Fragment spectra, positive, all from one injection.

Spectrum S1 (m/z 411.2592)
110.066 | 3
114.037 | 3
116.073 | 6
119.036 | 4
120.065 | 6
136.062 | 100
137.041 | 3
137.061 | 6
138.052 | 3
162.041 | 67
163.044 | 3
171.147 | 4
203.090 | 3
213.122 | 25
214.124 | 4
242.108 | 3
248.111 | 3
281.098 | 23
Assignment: The ion is C20H35N4O5+. RT 1.7 min.

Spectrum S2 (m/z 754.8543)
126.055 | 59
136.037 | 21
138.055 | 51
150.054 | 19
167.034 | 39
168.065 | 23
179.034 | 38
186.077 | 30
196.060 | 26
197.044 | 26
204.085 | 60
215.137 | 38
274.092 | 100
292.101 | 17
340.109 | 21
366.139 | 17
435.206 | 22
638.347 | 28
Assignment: Small ions: 138.055 C7H8NO2+, 126.055 C6H8NO2+. RT 1.8 min.

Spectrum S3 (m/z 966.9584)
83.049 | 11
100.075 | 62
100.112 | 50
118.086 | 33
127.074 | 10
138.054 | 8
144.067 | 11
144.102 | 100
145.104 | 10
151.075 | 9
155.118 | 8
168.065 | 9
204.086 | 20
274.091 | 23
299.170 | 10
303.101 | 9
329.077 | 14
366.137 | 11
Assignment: Small ions: 155.118 C8H15N2O+, 118.086 C5H12NO2+, 100.112 C6H14N+, 83.049 C5H7O+. RT 1.7 min.

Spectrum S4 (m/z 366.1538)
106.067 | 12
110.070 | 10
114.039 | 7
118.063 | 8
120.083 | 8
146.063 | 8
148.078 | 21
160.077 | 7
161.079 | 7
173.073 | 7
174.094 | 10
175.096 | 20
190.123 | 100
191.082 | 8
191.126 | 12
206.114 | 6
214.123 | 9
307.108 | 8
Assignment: Losses from the precursor: C6H8O6 to 190.123. C18H24NO7+; most likely C18H23NO7 as [M+H]+. No structure assigned. This scan alone may not settle the call. RT 1.7 min.
Ranked candidates for C18H23NO7 [M+H]+: CC(C)CC1=CC2C(OC(=O)C3OC(O)(CO)C(O)C3O)=CN=C2C=C1 31%; CC1Cc2cc(OC3OC(C(=O)O)C(O)C(O)C3O)cc3c2N1C(C)C3 (in silico) 3%; other 66%

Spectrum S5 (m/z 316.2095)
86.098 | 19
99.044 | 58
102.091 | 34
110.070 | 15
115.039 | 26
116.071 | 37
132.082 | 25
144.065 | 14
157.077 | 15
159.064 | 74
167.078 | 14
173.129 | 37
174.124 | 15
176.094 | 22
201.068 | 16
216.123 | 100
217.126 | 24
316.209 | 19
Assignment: Tentative composition C16H30NO5+. This scan alone may not settle the call. RT 1.7 min.
Ranked candidates: COC(=O)CCC(=O)OCCN1C(C)(C)CC(O)CC1(C)C as [M+H]+ 12%; C=C(CC(=O)OC)OOCCN1C(C)(C)CC(O)CC1(C)C as [M+H]+ 4%; Artemether, COC1OC2OC3(C)CCC4C(C)CCC(C1C)C24OO3 as [M+NH4]+ 3%; other 81%

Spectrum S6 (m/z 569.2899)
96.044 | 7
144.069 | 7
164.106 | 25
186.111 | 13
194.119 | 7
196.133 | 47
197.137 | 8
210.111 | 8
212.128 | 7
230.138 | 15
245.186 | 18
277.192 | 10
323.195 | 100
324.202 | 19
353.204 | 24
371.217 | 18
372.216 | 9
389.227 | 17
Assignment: Losses from the precursor: C6H12O6 to 389.227, C12H20O10 to 245.186. RT 1.8 min.

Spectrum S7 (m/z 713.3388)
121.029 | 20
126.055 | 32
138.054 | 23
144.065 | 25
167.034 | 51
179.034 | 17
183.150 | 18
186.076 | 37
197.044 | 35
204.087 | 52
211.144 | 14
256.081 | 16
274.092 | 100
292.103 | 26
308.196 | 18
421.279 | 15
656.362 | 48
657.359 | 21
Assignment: Small ions: 144.065 C6H10NO3+. RT 1.8 min.

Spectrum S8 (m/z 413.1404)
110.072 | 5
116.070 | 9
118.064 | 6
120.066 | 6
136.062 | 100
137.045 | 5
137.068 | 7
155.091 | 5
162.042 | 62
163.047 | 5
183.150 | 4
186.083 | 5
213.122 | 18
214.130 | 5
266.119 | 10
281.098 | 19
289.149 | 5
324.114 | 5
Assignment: Losses from the precursor: C5H8O4 to 281.098. Likely N6-Threonylcarbamoyladenosine, CC(O)C(NC(=O)Nc1ncnc2c1ncn2C1OC(CO)C(O)C1O)C(=O)O (C15H20N6O8, [M+H]+). Likely class: Purine nucleosides. RT 1.7 min.
Ranked candidates for C15H20N6O8 [M+H]+: N6-Threonylcarbamoyladenosine, CC(O)C(NC(=O)Nc1ncnc2c1ncn2C1OC(CO)C(O)C1O)C(=O)O 79%; other 21%

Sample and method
Organism or sample type: Mus musculus
MS platform: impact
Genotype: ApoE knockout
Material: feces
Study: ApoE-Knockout Mice Hypoxia Antibiotics
